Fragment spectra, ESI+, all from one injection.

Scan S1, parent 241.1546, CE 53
strong (>30%): 241.1545 [C12H21N2O3+ (precursor)]
medium (5-30%): 58.0654 [C3H8N+] 84.0809 [C5H10N+]
weak (<5%): 62.9292 64.9274 68.0495 [C4H6N+] 70.0652 [C4H8N+] 84.0443 [C4H6NO+] 86.0600 [C4H8NO+] 95.0604 [C5H7N2+] 109.0762 [C6H9N2+] 124.0867 125.1073 [C7H13N2+] 126.0548 [C6H8NO2+] 126.0914 [C7H12NO+] 128.1068 [C7H14NO+] 144.9820 170.0925 171.1128 [C8H15N2O2+] 196.0950 224.0895 225.0869
Result: Ion formula probably C12H21N2O3+. This spectrum alone may not be enough to confirm it. Retention 8.9 min.

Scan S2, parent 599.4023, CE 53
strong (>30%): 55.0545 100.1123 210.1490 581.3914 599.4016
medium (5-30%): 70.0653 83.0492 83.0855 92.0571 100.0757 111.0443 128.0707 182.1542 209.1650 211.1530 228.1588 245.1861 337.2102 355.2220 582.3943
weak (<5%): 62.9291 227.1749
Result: Formula candidates: C30H55N4O8+ (86% of fragment height). Precursor loses H2O to 581.3914. By mass alone: 128.0707 C6H10NO2+, 111.0443 C6H7O2+, 100.1123 C6H14N+, 100.0757 C5H10NO+, 83.0855 C6H11+, 83.0492 C5H7O+, 70.0653 C4H8N+, 55.0545 C4H7+. Retention 8.9 min.

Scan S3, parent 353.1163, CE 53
strong (>30%): 91.0544 [C7H7+] 128.0530 [C6H10NS+] 160.0427 [C6H10NO2S+] 174.0584 [C7H12NO2S+] 309.1266 [C15H21N2O3S+]
medium (5-30%): 58.9952 [C2H3S+] 59.0606 [C2H7N2+] 65.0387 [C5H5+] 70.0653 [C4H8N+] 74.0059 [C2H4NS+] 87.0265 [C4H7S+] 92.0580 100.0395 [C4H6NO2+] 114.0374 [C5H8NS+] 136.0758 [C8H10NO+] 146.0637 [C6H12NOS+] 161.0462 177.1023 [C10H13N2O+] 217.0641 [C8H13N2O3S+] 263.1211 [C14H19N2OS+] 310.1299 353.1162 [C16H21N2O5S+ (precursor)]
Result: Tentatively Benzylpenicilloic acid, CC1(C)SC(C(NC(=O)Cc2ccccc2)C(=O)O)NC1C(=O)O (C16H20N2O5S, [M+H]+). Retention 8.8 min.
Possible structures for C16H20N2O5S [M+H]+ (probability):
Benzylpenicilloic acid, CC1(C)SC(C(NC(=O)Cc2ccccc2)C(=O)O)NC1C(=O)O (0.69)
CC1(C)C(C(=O)O)N2C(=O)C(NC(=O)Cc3ccccc3)C2[SH]1O (0.07)
something else (0.24)

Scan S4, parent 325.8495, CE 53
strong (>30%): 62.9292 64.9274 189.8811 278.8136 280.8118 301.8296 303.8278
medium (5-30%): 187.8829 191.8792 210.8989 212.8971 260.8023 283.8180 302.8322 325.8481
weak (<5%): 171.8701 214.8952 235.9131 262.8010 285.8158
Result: Reads as inorganic or metal-containing ion. Retention 8.9 min.

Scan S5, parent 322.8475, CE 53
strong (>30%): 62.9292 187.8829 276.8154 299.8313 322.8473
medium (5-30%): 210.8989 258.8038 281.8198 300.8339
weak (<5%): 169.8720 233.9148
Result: Reads as inorganic or metal-containing ion. Retention 8.9 min.

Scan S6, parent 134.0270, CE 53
strong (>30%): 86.0965 88.0217 [C3H6NS+]
medium (5-30%): 58.9952 [C2H3S+] 64.9274 123.9645 134.0271 [C4H8NO2S+ (precursor)]
weak (<5%): 61.0108 86.9901 89.0251
Result: Tentatively Thiazolidine-4-carboxylic acid, O=C(O)C1CSCN1 or a related isomer (C4H7NO2S, [M+H]+). Retention 8.8 min.
Possible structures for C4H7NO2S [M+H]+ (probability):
Thiazolidine-4-carboxylic acid, O=C(O)C1CSCN1 (0.34)
3,4-dihydro-2H-1,3-thiazole-1-carboxylic acid, O=C(O)S1=CCNC1 (0.11)
1,3-thiazolidin-4-yl formate, O=COC1CSCN1 (0.04)
something else (0.51)

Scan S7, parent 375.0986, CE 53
strong (>30%): 253.1309 [C14H18N2NaO+] 331.1086 [C15H20N2NaO3S+]
medium (5-30%): 91.0542 [C7H7+] 254.1346 332.1113
weak (<5%): 62.9290 92.0577 199.0846 210.1484 211.1521 356.2256 375.0981 [C16H20N2NaO5S+ (precursor)]
Result: Tentatively Benzylpenicilloic acid, CC1(C)SC(C(NC(=O)Cc2ccccc2)C(=O)O)NC1C(=O)O or a related isomer (C16H20N2O5S, [M+Na]+). Retention 9.0 min.
Possible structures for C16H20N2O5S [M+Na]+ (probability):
Benzylpenicilloic acid, CC1(C)SC(C(NC(=O)Cc2ccccc2)C(=O)O)NC1C(=O)O (0.33)
CC(C)(S)C(NC=C(NC(=O)Cc1ccccc1)C(=O)O)C(=O)O (0.10)
CC1(C)C(C(=O)O)N2C(=O)C(NC(=O)Cc3ccccc3)C2[SH]1O (0.05)
something else (0.52)

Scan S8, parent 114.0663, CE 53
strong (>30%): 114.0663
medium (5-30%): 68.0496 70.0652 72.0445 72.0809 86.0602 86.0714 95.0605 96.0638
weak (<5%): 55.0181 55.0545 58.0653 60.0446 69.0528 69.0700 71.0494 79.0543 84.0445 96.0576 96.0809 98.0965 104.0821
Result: Composition C4H8N3O+; not identified further. Retention 8.9 min.

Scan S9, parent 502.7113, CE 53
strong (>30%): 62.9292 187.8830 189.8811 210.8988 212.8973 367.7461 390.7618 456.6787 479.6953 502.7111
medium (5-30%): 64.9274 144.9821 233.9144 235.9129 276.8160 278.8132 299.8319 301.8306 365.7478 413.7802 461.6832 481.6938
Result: Reads as inorganic or metal-containing ion. Retention 8.9 min.

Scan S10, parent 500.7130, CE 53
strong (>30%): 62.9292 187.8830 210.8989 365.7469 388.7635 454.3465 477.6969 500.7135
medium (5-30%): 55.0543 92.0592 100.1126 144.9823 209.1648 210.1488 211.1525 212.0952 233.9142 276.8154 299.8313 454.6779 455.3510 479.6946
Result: Reads as inorganic or metal-containing ion. Retention 8.8 min.

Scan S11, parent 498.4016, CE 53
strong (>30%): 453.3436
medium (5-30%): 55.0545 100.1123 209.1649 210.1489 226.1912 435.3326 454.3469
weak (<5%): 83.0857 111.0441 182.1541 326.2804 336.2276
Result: Precursor loses C2H7N to 453.3436. By mass alone: 100.1123 C6H14N+, 55.0545 C4H7+. Retention 8.9 min.

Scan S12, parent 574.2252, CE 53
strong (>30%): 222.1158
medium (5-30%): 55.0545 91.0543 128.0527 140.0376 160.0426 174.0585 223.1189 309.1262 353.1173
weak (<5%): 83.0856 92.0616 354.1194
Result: Formula candidates: C25H40N3O8S2+ (97% of fragment height). By mass alone: 91.0543 C7H7+, 55.0545 C4H7+. Retention 8.8 min.

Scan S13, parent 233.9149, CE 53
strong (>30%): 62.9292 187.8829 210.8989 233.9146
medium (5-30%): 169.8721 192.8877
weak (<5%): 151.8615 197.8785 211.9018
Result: Reads as inorganic or metal-containing ion. Retention 9.0 min.

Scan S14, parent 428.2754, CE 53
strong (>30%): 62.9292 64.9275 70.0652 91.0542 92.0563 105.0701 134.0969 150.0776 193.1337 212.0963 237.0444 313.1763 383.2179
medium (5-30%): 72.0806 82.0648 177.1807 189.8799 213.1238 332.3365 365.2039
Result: Precursor loses C2H7N to 383.2179. By mass alone: 150.0776 C6H8N5+, 134.0969 C9H12N+, 105.0701 C8H9+, 91.0542 C7H7+, 82.0648 C5H8N+, 72.0806 C4H10N+, 70.0652 C4H8N+. Retention 8.9 min.

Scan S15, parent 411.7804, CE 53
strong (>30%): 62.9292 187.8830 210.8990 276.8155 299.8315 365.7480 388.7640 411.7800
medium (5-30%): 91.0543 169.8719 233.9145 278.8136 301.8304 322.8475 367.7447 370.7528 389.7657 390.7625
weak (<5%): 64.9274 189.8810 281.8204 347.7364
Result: Reads as inorganic or metal-containing ion. Retention 8.8 min.

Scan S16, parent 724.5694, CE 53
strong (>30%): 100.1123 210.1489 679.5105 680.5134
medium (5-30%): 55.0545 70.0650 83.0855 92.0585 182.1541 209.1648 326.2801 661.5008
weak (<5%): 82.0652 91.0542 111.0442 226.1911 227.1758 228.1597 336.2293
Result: By mass alone: 100.1123 C6H14N+, 83.0855 C6H11+, 70.0650 C4H8N+, 55.0545 C4H7+. Retention 8.8 min.

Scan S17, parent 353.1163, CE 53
strong (>30%): 91.0543 [C7H7+] 128.0529 [C6H10NS+] 160.0426 [C6H10NO2S+] 174.0583 [C7H12NO2S+] 309.1266 [C15H21N2O3S+]
medium (5-30%): 58.9952 [C2H3S+] 59.0606 [C2H7N2+] 65.0387 [C5H5+] 70.0652 [C4H8N+] 87.0264 [C4H7S+] 100.0395 [C4H6NO2+] 113.0297 114.0373 [C5H8NS+] 136.0758 [C8H10NO+] 146.0634 [C6H12NOS+] 161.0461 175.0618 177.1024 [C10H13N2O+] 217.0640 [C8H13N2O3S+] 263.1208 [C14H19N2OS+] 310.1295 353.1161 [C16H21N2O5S+ (precursor)]
Result: Tentatively Benzylpenicilloic acid, CC1(C)SC(C(NC(=O)Cc2ccccc2)C(=O)O)NC1C(=O)O (C16H20N2O5S, [M+H]+). Retention 8.8 min.
Possible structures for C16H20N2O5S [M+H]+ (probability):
Benzylpenicilloic acid, CC1(C)SC(C(NC(=O)Cc2ccccc2)C(=O)O)NC1C(=O)O (0.69)
CC1(C)C(C(=O)O)N2C(=O)C(NC(=O)Cc3ccccc3)C2[SH]1O (0.07)
something else (0.24)

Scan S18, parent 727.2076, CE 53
strong (>30%): 253.1310 [C14H18N2NaO+] 331.1086 375.0985
medium (5-30%): 91.0543 [C7H7+] 92.0563 100.1122 [C6H14N+] 210.1484 [C12H20NO2+] 254.1329 332.1108 376.0992 680.5170 681.5152
weak (<5%): 70.0651 184.0732 199.0834 211.1521 212.0948 [C7H18NO4S+] 213.0990 331.0685 375.0529 682.5211
Result: Tentatively Benzylpenicilloic acid, CC1(C)SC(C(NC(=O)Cc2ccccc2)C(=O)O)NC1C(=O)O (C16H20N2O5S, [2M+Na]+). This ion alone may not settle the call. Retention 8.9 min.

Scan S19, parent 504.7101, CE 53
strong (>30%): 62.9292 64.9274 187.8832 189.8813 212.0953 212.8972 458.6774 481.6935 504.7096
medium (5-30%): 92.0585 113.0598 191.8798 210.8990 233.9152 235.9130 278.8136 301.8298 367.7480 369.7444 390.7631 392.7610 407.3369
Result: Reads as inorganic or metal-containing ion. Retention 8.9 min.

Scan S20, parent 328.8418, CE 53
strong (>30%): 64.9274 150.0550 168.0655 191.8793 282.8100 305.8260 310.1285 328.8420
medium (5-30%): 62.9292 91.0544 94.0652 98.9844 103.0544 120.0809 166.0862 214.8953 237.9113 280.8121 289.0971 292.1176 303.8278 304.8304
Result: Reads as inorganic or metal-containing ion. The spectrum may be mixed. Retention 9.0 min.

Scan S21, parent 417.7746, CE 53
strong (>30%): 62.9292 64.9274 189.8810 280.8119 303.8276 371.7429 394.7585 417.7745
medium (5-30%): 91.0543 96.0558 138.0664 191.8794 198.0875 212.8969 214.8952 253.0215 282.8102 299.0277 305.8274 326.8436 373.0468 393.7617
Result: Reads as inorganic or metal-containing ion. Retention 8.8 min.

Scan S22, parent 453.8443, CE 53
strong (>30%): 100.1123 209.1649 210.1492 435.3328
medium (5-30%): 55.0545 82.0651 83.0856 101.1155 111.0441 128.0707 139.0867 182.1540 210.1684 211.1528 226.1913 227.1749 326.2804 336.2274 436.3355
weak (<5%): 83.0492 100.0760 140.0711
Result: By mass alone: 139.0867 C7H11N2O+, 128.0707 C6H10NO2+, 111.0441 C6H7O2+, 100.1123 C6H14N+, 83.0856 C6H11+, 82.0651 C5H8N+, 55.0545 C4H7+. The spectrum may be mixed. Retention 8.8 min.

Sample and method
Instrument: Thermo Q Exactive Orbitrap
Run type: pooled QC
Method: MS/MS positive mode
Sample: chromatography: HILIC; SeQuant ZIC-pHILIC (150 x 4.2 mm, 5 um); material: Cultured cells
Data set: Chemoresistant Cancer Cell Lines are Characterized by Migratory, Amino Acid Metabolism, Protein Catabolism and IFN1 Signalling Perturbations
Accession: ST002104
